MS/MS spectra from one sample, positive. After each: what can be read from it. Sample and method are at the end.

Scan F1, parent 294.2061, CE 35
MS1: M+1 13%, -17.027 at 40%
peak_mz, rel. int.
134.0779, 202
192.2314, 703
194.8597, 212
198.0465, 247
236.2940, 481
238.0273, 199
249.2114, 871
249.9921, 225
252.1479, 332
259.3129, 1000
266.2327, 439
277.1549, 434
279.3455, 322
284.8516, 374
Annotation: Ion formula probably C17H28NO3+. Some main peaks are unassigned, so the spectrum may be mixed. It comes off at 87.9 min.

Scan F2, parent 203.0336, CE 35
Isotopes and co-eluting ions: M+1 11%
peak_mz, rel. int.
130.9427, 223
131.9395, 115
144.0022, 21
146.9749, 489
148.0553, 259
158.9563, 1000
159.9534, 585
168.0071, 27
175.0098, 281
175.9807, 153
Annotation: Likely inorganic or metal-containing ion. It comes off at 87.3 min.

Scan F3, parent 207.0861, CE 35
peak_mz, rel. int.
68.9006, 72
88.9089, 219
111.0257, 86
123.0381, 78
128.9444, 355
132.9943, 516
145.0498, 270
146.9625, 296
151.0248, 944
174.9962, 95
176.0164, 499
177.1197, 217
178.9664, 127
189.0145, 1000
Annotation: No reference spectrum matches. No confident formula. Mass differences fit C4H8 to 151.0248. It comes off at 90.2 min.

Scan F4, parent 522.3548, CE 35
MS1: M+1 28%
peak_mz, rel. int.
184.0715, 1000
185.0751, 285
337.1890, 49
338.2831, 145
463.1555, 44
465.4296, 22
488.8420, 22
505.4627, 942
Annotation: Ion formula probably C26H53NO7P+. Some main peaks are unassigned, so the spectrum may be mixed. It comes off at 87.7 min.

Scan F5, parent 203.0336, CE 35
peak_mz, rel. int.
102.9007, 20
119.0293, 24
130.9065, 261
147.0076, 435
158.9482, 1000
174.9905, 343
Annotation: Ion formula probably C11H7O4+. Some main peaks are unassigned, so the spectrum may be mixed. It comes off at 87.1 min.

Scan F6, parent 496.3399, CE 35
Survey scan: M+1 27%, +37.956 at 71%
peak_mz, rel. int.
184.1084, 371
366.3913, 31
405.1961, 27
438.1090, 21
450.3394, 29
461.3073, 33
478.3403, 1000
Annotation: Ion formula probably C24H51NO7P+. This scan alone may not settle the call. Some main peaks are unassigned, so the spectrum may be mixed. It comes off at 88.9 min.

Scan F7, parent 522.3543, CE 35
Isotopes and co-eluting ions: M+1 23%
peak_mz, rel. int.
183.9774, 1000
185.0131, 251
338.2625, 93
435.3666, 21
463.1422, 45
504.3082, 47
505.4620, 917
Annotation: Ion formula probably C26H53NO7P+. This scan alone may not settle the call. Some main peaks are unassigned, so the spectrum may be mixed. It comes off at 87.7 min.

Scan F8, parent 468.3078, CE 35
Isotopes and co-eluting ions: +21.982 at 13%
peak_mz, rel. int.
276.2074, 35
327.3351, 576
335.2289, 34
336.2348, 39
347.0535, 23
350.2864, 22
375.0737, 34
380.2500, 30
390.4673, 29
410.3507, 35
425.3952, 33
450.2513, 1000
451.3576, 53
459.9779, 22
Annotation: Ion formula probably C22H47NO7P+. Some main peaks are unassigned, so the spectrum may be mixed. It comes off at 88.8 min.

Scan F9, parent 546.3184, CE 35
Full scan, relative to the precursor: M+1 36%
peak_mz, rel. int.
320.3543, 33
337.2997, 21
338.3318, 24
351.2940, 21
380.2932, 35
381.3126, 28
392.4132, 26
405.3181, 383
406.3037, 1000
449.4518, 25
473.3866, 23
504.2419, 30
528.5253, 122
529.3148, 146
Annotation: Ion formula probably C27H49NO8P+. This scan alone may not settle the call. It comes off at 88.0 min.

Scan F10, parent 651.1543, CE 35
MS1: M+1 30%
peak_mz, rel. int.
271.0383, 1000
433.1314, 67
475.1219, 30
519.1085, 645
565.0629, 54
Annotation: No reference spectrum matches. Candidate ion formulas, none certain: C23H32N4O16P+ 0.18. It comes off at 88.6 min.

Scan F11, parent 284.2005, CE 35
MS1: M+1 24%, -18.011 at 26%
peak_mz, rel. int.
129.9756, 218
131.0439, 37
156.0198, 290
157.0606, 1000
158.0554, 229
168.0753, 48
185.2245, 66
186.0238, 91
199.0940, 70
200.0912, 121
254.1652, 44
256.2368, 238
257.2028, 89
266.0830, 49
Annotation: Ion formula probably C19H26NO+. Some main peaks are unassigned, so the spectrum may be mixed. It comes off at 87.7 min.

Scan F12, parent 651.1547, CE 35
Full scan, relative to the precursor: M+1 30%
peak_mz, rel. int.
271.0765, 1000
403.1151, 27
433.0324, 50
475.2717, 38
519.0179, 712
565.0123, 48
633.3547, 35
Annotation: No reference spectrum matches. Candidate ion formulas, none certain: C23H32N4O16P+ 0.12. It comes off at 90.3 min.

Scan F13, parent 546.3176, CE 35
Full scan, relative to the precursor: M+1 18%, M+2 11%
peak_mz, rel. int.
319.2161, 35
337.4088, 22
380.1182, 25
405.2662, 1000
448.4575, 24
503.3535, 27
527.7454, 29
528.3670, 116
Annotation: Ion formula probably C27H49NO8P+. This scan alone may not settle the call. It comes off at 87.8 min.

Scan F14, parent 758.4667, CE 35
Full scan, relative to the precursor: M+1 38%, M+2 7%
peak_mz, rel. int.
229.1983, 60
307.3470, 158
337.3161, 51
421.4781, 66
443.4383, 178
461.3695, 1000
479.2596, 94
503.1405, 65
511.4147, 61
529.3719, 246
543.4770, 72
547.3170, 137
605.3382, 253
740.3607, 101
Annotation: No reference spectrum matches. Candidate ion formulas, none certain: C43H70NO6P2+ 0.20. It comes off at 89.9 min.

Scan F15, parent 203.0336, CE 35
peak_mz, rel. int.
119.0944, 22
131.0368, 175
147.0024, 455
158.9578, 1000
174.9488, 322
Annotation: Likely inorganic or metal-containing ion. It comes off at 87.1 min.

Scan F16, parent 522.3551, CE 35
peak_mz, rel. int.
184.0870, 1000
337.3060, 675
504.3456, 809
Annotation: Ion formula probably C26H53NO7P+. This scan alone may not settle the call. The spectrum may be mixed. It comes off at 87.5 min.

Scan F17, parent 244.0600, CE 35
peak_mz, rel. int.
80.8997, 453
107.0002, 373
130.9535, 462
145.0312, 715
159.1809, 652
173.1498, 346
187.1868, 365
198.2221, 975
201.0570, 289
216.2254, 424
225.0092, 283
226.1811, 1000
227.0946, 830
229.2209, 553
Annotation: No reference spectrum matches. No confident formula. It comes off at 87.4 min.

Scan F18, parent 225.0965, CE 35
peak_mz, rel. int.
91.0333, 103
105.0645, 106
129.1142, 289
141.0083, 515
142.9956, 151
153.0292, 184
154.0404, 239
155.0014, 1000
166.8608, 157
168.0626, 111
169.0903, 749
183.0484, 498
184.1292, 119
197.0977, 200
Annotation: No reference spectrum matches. No confident formula. The spectrum may be mixed. It comes off at 87.6 min.

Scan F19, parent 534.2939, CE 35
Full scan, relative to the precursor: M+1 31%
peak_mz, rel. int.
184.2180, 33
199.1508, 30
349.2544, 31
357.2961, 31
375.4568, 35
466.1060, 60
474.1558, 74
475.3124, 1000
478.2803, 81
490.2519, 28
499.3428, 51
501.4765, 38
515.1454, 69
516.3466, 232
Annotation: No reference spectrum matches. Candidate ion formulas, none certain: C32H41FN3OS+ 0.22. It comes off at 86.9 min.

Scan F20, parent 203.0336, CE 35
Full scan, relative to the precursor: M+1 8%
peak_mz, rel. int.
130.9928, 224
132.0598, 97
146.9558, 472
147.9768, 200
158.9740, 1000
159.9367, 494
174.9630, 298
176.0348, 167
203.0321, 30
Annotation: Likely inorganic or metal-containing ion. It comes off at 87.4 min.

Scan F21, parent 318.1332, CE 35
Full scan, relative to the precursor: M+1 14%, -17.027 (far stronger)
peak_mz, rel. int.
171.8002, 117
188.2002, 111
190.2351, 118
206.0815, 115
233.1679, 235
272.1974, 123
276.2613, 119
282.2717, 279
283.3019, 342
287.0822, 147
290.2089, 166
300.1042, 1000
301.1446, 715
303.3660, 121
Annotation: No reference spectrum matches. No confident formula. It comes off at 86.8 min.

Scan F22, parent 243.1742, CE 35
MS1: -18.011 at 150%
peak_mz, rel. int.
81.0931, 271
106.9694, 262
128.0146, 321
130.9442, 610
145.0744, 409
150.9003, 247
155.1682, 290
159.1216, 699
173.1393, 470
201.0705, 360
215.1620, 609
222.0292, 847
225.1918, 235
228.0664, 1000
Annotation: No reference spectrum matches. No confident formula. It comes off at 87.6 min.

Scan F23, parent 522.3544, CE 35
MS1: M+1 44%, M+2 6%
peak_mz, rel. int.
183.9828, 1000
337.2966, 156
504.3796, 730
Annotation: Ion formula probably C26H53NO7P+. This scan alone may not settle the call. Some main peaks are unassigned, so the spectrum may be mixed. It comes off at 88.1 min.

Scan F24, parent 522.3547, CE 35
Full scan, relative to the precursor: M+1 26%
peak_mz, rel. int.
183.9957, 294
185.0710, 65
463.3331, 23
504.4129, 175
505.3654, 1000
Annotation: The ion is C26H53NO7P+. This scan alone may not settle the call. Some main peaks are unassigned, so the spectrum may be mixed. It comes off at 89.9 min.

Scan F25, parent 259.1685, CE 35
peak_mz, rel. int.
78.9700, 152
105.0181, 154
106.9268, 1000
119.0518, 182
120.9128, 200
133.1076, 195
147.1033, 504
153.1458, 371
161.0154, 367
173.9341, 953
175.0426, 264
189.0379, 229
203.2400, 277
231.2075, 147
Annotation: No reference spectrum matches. No confident formula. It comes off at 87.9 min.

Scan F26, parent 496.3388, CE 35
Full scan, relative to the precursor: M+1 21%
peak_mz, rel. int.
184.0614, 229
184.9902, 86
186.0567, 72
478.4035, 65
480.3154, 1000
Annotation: Ion formula probably C24H51NO7P+. This scan alone may not settle the call. Some main peaks are unassigned, so the spectrum may be mixed. It comes off at 86.7 min.

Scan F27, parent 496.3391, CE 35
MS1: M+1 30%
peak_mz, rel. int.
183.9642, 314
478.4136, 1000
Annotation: Ion formula probably C24H51NO7P+. Some main peaks are unassigned, so the spectrum may be mixed. It comes off at 88.1 min.

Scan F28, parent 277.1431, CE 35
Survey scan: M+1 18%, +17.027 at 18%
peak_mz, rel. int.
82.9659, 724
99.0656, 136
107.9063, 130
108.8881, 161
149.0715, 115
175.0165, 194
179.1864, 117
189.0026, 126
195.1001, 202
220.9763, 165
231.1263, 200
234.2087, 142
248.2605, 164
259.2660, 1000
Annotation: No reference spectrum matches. No confident formula. It comes off at 89.1 min.

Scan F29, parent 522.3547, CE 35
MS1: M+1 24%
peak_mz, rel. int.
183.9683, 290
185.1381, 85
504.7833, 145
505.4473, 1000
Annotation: The ion is C26H53NO7P+. This scan alone may not settle the call. Some main peaks are unassigned, so the spectrum may be mixed. It comes off at 89.8 min.

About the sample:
Listed for the study as a whole: Petroselinum crispum, blank sample
MS platform: LTQ-FT (Thermo Fisher Scientific)
Sample metadata: cultivar: Paramount; organism: Petroselinum crispum; tissue: shoot; treatment: greenhouse grown
Title: LC-MS analysis of parsley
